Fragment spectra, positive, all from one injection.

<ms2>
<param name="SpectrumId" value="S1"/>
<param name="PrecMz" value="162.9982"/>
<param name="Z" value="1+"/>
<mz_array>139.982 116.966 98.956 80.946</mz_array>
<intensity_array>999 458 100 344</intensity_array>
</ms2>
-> Reads as inorganic or metal-containing ion. Elutes at 2.1 min.

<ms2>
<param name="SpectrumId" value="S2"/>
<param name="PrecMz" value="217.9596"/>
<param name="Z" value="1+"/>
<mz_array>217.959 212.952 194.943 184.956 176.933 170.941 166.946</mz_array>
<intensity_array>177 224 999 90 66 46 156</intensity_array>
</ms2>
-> Reads as inorganic or metal-containing ion. Elutes at 2.1 min.

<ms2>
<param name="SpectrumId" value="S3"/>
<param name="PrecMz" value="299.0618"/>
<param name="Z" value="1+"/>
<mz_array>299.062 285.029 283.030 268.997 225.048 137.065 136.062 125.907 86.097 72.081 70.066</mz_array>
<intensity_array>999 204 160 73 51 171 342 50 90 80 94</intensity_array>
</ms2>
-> Fragments with one fitting formula: 136.062 C5H6N5+, 86.097 C5H12N+, 72.081 C4H10N+, 70.066 C4H8N+. Elutes at 2.1 min.

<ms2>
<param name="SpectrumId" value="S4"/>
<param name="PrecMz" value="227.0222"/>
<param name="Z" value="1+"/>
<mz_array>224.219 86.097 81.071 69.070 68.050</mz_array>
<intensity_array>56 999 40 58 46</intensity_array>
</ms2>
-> Fragments with one fitting formula: 69.070 C5H9+. Elutes at 2.1 min.

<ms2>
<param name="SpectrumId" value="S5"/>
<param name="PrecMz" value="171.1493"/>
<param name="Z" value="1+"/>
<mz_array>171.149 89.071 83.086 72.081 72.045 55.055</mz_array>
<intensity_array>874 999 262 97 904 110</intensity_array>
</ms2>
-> Likely formula C9H18N2O ([M+H]+, ion C9H19N2O+). Elutes at 2.1 min.
Fragment ions: m/z 171.149 C9H19N2O+ precursor; m/z 89.071 C3H9N2O+; m/z 83.086 C6H11+; m/z 72.081 C4H10N+; m/z 72.045 C3H6NO+; m/z 55.055 C4H7+
Possible structures for C9H18N2O [M+H]+ (probability): 3-Cyclohexyl-1,1-dimethylurea, CN(C)C(=O)NC1CCCCC1 (0.28); not listed (0.72)

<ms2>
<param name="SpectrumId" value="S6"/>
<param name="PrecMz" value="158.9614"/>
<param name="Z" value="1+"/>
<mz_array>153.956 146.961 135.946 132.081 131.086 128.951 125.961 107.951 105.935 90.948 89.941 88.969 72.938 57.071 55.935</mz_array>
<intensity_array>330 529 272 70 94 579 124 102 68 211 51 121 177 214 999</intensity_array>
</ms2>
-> Reads as inorganic or metal-containing ion. Elutes at 2.2 min.

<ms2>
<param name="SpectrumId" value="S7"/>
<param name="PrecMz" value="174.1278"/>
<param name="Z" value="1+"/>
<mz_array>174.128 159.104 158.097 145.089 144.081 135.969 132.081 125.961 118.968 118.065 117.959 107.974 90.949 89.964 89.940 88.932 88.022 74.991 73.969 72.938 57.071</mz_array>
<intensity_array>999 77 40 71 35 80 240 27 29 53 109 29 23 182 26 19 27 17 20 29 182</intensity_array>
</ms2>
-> Tentatively 2,2,4-Trimethyl-1,2-dihydroquinoline, CC1=CC(C)(C)Nc2ccccc21 (C12H15N, [M+H]+). Elutes at 2.2 min.
Fragment ions: m/z 174.128 C12H16N+ precursor; m/z 159.104 C11H13N+•; m/z 158.097 C11H12N+; m/z 145.089 C10H11N+•; m/z 144.081 C10H10N+; m/z 132.081 C9H10N+; m/z 118.065 C8H8N+; m/z 57.071 C4H9+
Possible structures for C12H15N [M+H]+ (probability): 2,2,4-Trimethyl-1,2-dihydroquinoline, CC1=CC(C)(C)Nc2ccccc21 (0.61); 3-tert-butyl-1H-indole, CC(C)(C)c1c[nH]c2ccccc12 (0.06); 2-tert-butyl-3H-indole, CC(C)(C)C1=Nc2ccccc2C1 (0.04); not listed (0.29)

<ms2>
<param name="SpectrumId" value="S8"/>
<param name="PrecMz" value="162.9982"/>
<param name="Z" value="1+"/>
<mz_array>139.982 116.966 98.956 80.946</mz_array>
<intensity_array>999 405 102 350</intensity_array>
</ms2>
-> Reads as inorganic or metal-containing ion. Elutes at 2.2 min.

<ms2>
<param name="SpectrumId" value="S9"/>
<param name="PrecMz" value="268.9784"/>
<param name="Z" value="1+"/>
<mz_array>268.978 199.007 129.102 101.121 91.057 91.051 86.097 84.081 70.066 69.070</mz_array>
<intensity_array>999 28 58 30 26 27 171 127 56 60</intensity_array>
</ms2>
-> Unknown. Elutes at 2.2 min.

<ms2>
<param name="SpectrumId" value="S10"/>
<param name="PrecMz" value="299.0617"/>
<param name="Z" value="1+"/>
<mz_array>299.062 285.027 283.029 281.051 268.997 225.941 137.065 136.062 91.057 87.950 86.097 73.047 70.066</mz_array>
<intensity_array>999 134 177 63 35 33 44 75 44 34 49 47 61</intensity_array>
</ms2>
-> Reads as metal adduct ion. Elutes at 2.2 min.

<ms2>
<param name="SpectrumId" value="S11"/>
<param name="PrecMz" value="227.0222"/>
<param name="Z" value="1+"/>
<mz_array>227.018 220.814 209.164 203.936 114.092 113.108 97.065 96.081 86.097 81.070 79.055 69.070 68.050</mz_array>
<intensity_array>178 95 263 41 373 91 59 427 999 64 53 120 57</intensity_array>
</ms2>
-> Fragments with one fitting formula: 79.055 C6H7+, 69.070 C5H9+. Elutes at 2.2 min.

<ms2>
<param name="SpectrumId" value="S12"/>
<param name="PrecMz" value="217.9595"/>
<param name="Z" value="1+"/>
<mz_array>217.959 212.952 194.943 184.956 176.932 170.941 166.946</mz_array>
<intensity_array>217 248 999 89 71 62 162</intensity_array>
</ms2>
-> Reads as inorganic or metal-containing ion. Elutes at 2.2 min.

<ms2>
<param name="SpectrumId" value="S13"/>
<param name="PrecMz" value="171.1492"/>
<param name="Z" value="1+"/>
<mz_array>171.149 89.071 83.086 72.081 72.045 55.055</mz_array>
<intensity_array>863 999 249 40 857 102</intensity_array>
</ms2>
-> Likely formula C9H18N2O ([M+H]+, ion C9H19N2O+). Elutes at 2.2 min.
Fragment ions: m/z 171.149 C9H19N2O+ precursor; m/z 89.071 C3H9N2O+; m/z 83.086 C6H11+; m/z 72.081 C4H10N+; m/z 72.045 C3H6NO+; m/z 55.055 C4H7+
Possible structures for C9H18N2O [M+H]+ (probability): 3-Cyclohexyl-1,1-dimethylurea, CN(C)C(=O)NC1CCCCC1 (0.28); not listed (0.72)

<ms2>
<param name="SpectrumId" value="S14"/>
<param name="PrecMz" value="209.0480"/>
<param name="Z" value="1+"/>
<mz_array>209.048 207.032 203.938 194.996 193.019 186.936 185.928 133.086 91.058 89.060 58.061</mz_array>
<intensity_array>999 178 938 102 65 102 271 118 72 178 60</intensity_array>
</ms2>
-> Reads as inorganic or metal-containing ion. Elutes at 2.2 min.

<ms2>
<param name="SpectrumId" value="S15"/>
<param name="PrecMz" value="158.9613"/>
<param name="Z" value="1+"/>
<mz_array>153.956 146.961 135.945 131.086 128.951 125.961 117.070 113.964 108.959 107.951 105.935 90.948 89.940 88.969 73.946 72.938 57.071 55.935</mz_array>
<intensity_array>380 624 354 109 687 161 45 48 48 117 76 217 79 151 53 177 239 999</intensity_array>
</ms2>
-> Reads as inorganic or metal-containing ion. Elutes at 2.3 min.

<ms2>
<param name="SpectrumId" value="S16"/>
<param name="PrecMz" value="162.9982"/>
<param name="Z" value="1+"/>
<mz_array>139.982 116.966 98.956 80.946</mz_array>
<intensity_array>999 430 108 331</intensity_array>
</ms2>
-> Reads as inorganic or metal-containing ion. Elutes at 2.3 min.

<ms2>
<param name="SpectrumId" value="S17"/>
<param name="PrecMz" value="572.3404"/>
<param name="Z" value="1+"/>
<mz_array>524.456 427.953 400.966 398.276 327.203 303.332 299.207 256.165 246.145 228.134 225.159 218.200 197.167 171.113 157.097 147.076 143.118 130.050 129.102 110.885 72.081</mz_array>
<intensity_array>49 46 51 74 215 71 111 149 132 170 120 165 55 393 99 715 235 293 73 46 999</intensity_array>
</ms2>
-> Best ion formula, uncertain: C25H46N7O8+. Another ion of the same compound would help confirm this. Elutes at 2.3 min.
Fragment ions: m/z 398.276 C18H40NO8+; m/z 327.203 C15H27N4O4+; m/z 299.207 C12H25N7O2+•; m/z 256.165 C10H20N6O2+•; m/z 246.145 C10H20N3O4+; m/z 228.134 C8H16N6O2+•; m/z 225.159 C10H19N5O+•; m/z 171.113 C8H15N2O2+; m/z 157.097 C7H13N2O2+; m/z 147.076 C5H11N2O3+; m/z 143.118 C7H15N2O+; m/z 130.050 C5H8NO3+; m/z 129.102 C6H13N2O+; m/z 72.081 C4H10N+

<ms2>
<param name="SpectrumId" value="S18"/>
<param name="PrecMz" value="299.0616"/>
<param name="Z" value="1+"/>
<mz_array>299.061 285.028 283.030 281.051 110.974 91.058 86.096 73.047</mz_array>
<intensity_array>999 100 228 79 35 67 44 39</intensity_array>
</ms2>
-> Reads as metal adduct ion. Elutes at 2.3 min.

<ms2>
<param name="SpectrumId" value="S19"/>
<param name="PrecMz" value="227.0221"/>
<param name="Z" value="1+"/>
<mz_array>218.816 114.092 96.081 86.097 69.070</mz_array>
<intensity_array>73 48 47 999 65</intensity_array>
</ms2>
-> Fragments with one fitting formula: 69.070 C5H9+. Elutes at 2.3 min.

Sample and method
Organism: Tolypothrix tenuis SAG 94.79
Mass spectrometer: Q Exactive HF
Material: culture supernatant
Extract: solid phase extraction
Setting: shaking flask culture
Title: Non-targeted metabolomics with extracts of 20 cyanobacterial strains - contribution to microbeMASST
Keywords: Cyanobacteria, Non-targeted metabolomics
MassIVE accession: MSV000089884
